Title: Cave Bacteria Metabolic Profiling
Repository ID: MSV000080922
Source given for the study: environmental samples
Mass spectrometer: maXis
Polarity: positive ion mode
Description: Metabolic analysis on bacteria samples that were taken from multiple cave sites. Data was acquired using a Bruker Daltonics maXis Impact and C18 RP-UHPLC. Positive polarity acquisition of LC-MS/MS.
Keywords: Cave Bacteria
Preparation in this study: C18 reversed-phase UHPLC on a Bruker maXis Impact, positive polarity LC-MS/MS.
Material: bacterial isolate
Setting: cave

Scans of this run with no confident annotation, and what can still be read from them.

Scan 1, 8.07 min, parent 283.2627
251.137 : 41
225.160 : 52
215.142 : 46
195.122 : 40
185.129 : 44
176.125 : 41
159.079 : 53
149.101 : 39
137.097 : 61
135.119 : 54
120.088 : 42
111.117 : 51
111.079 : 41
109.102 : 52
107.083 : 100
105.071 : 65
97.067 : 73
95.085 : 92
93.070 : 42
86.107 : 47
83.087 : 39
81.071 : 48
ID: Tentative composition C18H35O2+. Some main peaks are unassigned, so the spectrum may be mixed.

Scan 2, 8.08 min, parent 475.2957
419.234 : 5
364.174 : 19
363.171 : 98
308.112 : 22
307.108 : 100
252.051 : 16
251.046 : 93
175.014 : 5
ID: Tentatively bis(2,4-ditert-butylphenyl) hydrogen phosphate, CC(C)(C)c1ccc(OP(=O)(O)Oc2ccc(C(C)(C)C)cc2C(C)(C)C)c(C(C)(C)C)c1 (C28H43O4P, [M+H]+). Class: Organic phosphoric acids and derivatives.
Ranked candidates for C28H43O4P [M+H]+: bis(2,4-ditert-butylphenyl) hydrogen phosphate, CC(C)(C)c1ccc(OP(=O)(O)Oc2ccc(C(C)(C)C)cc2C(C)(C)C)c(C(C)(C)C)c1: 56%; something else: 44%
Fragment ions: 175.014: C6H8O4P+; 251.046: C12H12O4P+; 307.108: C16H20O4P+; 363.171: C20H28O4P+; 419.234: C24H36O4P+ (C4H8 lost)

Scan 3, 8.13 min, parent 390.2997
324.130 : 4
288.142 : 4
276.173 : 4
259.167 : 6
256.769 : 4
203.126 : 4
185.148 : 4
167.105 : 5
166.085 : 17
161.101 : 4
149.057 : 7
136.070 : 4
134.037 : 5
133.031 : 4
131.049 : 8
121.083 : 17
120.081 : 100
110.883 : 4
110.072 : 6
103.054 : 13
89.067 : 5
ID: Tentatively Phe-C15:0, CCCCCCCCCCCCCCC(=O)NC(Cc1ccccc1)C(=O)O or a related isomer (C24H39NO3, [M+H]+). Class: Carboxylic acids and derivatives.
Ranked candidates for C24H39NO3 [M+H]+: Phe-C15:0, CCCCCCCCCCCCCCC(=O)NC(Cc1ccccc1)C(=O)O: 20%; something else: 80%
Fragment ions: 103.054: C8H7+; 120.081: C8H10N+; 131.049: C9H7O+; 166.085: C9H12NO2+; 167.105: C10H15O2+; 259.167: C17H23O2+

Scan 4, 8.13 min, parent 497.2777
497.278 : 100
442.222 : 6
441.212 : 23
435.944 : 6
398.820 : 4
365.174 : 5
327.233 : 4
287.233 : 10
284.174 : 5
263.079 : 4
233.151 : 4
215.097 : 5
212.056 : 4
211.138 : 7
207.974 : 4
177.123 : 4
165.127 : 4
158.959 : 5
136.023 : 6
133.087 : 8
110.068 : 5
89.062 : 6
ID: The ion is C28H43NaO4P+. Another ion of the same compound would help confirm this.

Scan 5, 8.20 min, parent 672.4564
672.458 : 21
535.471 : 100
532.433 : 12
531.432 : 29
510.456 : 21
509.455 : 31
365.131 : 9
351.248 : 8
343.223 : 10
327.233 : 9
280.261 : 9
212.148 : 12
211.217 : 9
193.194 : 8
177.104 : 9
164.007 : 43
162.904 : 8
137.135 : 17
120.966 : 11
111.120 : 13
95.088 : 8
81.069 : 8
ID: Tentative composition C34H68NNaO8P+.
Ranked candidates for C34H68NO8P [M+Na]+: CC(C)CCCCCCCCCCCC(=O)OCC(OC(=O)CCCCCCCCCCCC(C)C)OP(=O)(O)OCCN: 11%; CC(C)CCCCCCCCCCC(=O)OC(COC(=O)CCCCCCCCCC(C)C(C)C)COP(=O)(O)OCCN: 5%; something else: 84%
Fragment ions: 164.007: C2H8NNaO4P+; 535.471: C32H64NaO4+; 672.458: C34H68NNaO8P+ (precursor)

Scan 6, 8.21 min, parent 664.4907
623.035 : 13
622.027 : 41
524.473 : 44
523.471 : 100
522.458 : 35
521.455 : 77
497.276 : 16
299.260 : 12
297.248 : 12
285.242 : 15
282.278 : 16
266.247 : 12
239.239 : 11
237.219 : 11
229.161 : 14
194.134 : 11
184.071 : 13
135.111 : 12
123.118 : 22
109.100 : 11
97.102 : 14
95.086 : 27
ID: Tentative composition C35H71NO8P+. Class: Glycerophospholipids.
Fragment ions: 95.086: C7H11+; 97.102: C7H13+; 109.100: C8H13+; 123.118: C9H15+; 229.161: C16H21O+; 237.219: C16H29O+; 239.239: C16H31O+; 266.247: C17H32NO+; 282.278: C18H36NO+; 285.242: C17H33O3+; 299.260: C18H35O3+; 523.471: C33H63O4+

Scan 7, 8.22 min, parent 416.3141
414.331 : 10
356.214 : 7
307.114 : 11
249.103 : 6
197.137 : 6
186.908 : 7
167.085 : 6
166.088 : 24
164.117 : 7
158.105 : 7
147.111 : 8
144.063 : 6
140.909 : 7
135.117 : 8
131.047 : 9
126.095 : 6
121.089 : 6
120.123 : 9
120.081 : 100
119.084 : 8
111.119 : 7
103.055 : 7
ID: Likely formula C26H41NO3 ([M+H]+, ion C26H42NO3+). Class: Carboxylic acids and derivatives.
Fragment ions: 103.055: C8H7+; 119.084: C9H11+; 120.081: C8H10N+; 135.117: C10H15+; 166.088: C9H12NO2+; 167.085: C13H11+

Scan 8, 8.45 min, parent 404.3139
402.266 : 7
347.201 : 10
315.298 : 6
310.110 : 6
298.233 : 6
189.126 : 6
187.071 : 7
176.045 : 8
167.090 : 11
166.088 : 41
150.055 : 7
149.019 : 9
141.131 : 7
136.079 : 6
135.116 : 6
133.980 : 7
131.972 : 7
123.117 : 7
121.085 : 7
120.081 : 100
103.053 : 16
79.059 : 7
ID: Tentatively Phe-C16:0, CCCCCCCCCCCCCCCC(=O)NC(Cc1ccccc1)C(=O)O or a related isomer (C25H41NO3, [M+H]+). Class: Carboxylic acids and derivatives.
Ranked candidates for C25H41NO3 [M+H]+: Phe-C16:0, CCCCCCCCCCCCCCCC(=O)NC(Cc1ccccc1)C(=O)O: 52%; something else: 48%
Fragment ions: 103.053: C8H7+; 120.081: C8H10N+; 123.117: C9H15+; 135.116: C10H15+; 150.055: C8H8NO2+; 166.088: C9H12NO2+; 189.126: C13H17O+

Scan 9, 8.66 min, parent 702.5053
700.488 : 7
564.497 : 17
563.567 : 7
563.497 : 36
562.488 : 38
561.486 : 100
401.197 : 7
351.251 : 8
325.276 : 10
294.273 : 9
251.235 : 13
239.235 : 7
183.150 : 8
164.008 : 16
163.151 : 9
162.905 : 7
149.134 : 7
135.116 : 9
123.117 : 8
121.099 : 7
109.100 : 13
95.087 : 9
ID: Likely formula C38H72NO8P ([M+H]+, ion C38H73NO8P+). Class: Glycerophospholipids.
Fragment ions: 95.087: C7H11+; 109.100: C8H13+; 123.117: C9H15+; 135.116: C10H15+; 149.134: C11H17+; 239.235: C16H31O+; 251.235: C17H31O+; 351.251: C21H35O4+; 561.486: C36H65O4+

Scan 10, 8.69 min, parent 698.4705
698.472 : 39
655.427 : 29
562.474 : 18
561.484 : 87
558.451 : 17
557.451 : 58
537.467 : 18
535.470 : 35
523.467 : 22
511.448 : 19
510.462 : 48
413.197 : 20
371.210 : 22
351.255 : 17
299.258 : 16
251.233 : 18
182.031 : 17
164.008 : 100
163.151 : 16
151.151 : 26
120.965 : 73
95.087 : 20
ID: Probably PE 31:1, C36H70NO8P, as [M+Na]+. This scan alone may not settle the call.
Fragment ions: 95.087: C7H11+; 164.008: C2H8NNaO4P+; 251.233: C15H32NaO+; 299.258: C18H35O3+; 557.451: C34H62NaO4+; 561.484: C34H66NaO4+; 655.427: C34H65NaO8P+ (C2H5N lost); 698.472: C36H70NNaO8P+ (precursor)

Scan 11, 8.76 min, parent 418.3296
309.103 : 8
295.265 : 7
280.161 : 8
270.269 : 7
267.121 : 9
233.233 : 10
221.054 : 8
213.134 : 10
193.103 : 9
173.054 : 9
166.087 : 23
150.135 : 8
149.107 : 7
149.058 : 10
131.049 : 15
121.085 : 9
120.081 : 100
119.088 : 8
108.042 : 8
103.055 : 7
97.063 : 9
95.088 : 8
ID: Likely formula C26H43NO3 ([M+H]+, ion C26H44NO3+). Class: Carboxylic acids and derivatives.
Ranked candidates for C26H43NO3 [M+H]+: Phe-C17:0, CCCCCCCCCCCCCCCCC(=O)NC(Cc1ccccc1)C(=O)O (in silico): 6%; something else: 94%
Fragment ions: 97.063: C6H9O+; 103.055: C8H7+; 120.081: C8H10N+; 131.049: C9H7O+; 166.087: C9H12NO2+; 193.103: C15H13+; 295.265: C19H35O2+

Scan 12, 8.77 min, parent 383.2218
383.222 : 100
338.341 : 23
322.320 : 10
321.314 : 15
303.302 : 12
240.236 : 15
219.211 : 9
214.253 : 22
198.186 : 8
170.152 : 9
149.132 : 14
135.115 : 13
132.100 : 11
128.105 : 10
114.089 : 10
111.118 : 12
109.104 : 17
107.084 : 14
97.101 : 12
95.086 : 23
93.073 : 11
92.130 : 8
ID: Small ions: 111.118 C8H15+, 97.101 C7H13+, 95.086 C7H11+.

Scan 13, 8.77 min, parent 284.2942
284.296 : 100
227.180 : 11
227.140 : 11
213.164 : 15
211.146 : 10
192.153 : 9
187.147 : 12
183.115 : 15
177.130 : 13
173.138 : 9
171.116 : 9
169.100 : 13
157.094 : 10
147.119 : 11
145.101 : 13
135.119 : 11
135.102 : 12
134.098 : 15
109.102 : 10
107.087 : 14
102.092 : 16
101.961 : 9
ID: Tentative composition C18H38NO+.

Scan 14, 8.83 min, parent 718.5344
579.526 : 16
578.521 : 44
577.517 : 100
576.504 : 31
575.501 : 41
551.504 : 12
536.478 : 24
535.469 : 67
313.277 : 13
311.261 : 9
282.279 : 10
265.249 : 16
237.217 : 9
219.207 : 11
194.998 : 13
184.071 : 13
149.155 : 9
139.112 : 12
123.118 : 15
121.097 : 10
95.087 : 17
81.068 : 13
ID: Tentative composition C39H77NO8P+. Class: Glycerophospholipids.
Fragment ions: 81.068: C6H9+; 95.087: C7H11+; 123.118: C9H15+; 139.112: C9H15O+; 282.279: C18H36NO+; 551.504: C35H67O4+; 577.517: C37H69O4+

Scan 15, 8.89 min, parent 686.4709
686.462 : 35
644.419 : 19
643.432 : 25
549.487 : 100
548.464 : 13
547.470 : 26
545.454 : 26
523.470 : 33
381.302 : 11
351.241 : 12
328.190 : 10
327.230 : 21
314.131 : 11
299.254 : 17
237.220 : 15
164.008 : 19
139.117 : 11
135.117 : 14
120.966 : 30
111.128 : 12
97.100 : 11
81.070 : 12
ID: Tentatively the lipid PE 30:0 (C35H70NO8P, [M+Na]+). Another ion of the same compound would help confirm this.
Fragment ions: 81.070: C6H9+; 97.100: C7H13+; 135.117: C10H15+; 164.008: C2H8NNaO4P+; 545.454: C33H62NaO4+; 547.470: C33H64NaO4+; 549.487: C33H66NaO4+; 643.432: C33H65NaO8P+ (C2H5N lost)
